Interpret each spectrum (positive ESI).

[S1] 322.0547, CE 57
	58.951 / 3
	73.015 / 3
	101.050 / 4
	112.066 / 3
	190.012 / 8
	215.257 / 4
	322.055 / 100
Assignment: Ion formula C10H13KN5O5+; adduct and structure open. Another ion of the same compound would help confirm this. Elutes at 431 s.

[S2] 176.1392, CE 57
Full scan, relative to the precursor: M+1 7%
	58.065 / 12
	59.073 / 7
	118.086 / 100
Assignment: Ion formula probably C7H18N3O2+. Confidence 0.84. Elutes at 432 s.
Assigned peaks: 58.065 C3H8N+; 118.086 C5H12NO2+ (C2H6N2 lost)

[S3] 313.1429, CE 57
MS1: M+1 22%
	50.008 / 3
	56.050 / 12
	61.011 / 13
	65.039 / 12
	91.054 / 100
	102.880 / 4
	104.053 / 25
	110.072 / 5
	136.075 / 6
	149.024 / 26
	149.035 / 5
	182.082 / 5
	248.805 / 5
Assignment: Tentatively Benzyl butyl phthalate, CCCCOC(=O)c1ccccc1C(=O)OCc1ccccc1 or a related isomer (C19H20O4, [M+H]+). Likely class: Benzene and substituted derivatives. Confidence 0.58. Elutes at 433 s.
Ranked candidates for C19H20O4 [M+H]+: Benzyl butyl phthalate, CCCCOC(=O)c1ccccc1C(=O)OCc1ccccc1, p=0.34; Neopentyl glycol dibenzoate, CC(C)(COC(=O)c1ccccc1)COC(=O)c1ccccc1, p=0.16; not listed, p=0.50
Assigned peaks: 65.039 C5H5+; 91.054 C7H7+; 149.024 C8H5O3+

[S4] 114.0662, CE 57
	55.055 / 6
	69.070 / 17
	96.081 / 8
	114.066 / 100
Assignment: Ion formula C4H8N3O+; adduct and structure open. This scan alone may not settle the call. Elutes at 435 s.

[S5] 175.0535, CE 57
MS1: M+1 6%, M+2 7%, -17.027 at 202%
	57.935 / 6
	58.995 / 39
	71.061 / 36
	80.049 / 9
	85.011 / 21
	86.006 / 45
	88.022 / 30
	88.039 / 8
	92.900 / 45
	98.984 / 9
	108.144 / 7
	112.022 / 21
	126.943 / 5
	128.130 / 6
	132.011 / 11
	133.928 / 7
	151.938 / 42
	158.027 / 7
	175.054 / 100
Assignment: Ion formula probably C6H11N2O2S+. Confidence 0.73. Elutes at 435 s.
Assigned peaks: 58.995 C2H3S+; 71.061 C3H7N2+; 80.049 C5H6N+ (CH5NO2S lost); 85.011 C4H5S+ (C2H6N2O2 lost); 86.006 C3H4NS+ (C3H7NO2 lost); 88.022 C3H6NS+ (C3H5NO2 lost); 88.039 C3H6NO2+ (C3H5NS lost); 112.022 C5H6NS+ (CH5NO2 lost); 132.011 C4H6NO2S+ (C2H5N lost); 158.027 C6H8NO2S+ (NH3 lost); 175.054 C6H11N2O2S+ (precursor)

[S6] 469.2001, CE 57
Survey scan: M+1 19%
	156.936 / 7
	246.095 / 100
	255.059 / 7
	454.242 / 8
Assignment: Likely formula C8H17NO6 ([2M+Na]+, ion C16H34N2NaO12+). Another ion of the same compound would help confirm this. Confidence 0.88. Elutes at 437 s.
Assigned peaks: 246.095 C8H17NNaO6+

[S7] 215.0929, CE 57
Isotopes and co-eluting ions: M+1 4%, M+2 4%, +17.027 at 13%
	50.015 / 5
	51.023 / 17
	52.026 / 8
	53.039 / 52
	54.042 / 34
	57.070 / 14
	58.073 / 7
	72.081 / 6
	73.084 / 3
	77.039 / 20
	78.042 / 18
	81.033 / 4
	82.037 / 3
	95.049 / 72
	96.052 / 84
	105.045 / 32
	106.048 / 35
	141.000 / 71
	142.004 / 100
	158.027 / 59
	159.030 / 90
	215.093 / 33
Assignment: Precursor loses C4H8 to 159.030. Small ions: 105.045 C6H5N2+, 95.049 C6H7O+, 77.039 C6H5+, 72.081 C4H10N+, 57.070 C4H9+, 53.039 C4H5+, 51.023 C4H3+. No confident formula. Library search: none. Elutes at 438 s.

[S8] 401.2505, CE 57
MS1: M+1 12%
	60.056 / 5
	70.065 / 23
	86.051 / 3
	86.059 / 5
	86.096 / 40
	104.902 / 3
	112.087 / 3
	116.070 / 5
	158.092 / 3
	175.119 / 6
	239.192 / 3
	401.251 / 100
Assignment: Ion formula probably C17H33N6O5+. Confidence 0.57. Elutes at 438 s.
Assigned peaks: 70.065 C4H8N+; 86.059 C4H8NO+; 86.096 C5H12N+; 112.087 C5H10N3+; 116.070 C5H10NO2+; 158.092 C6H12N3O2+; 175.119 C6H15N4O2+; 401.251 C17H33N6O5+ (precursor)

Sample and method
Organism: Homo sapiens
Instrument: Thermo Q Exactive HF hybrid Orbitrap
Run details: strain: A549; material: A549 cells; time: 4 days; treatment: mock infection (DMEM only); genotype: Human
Project: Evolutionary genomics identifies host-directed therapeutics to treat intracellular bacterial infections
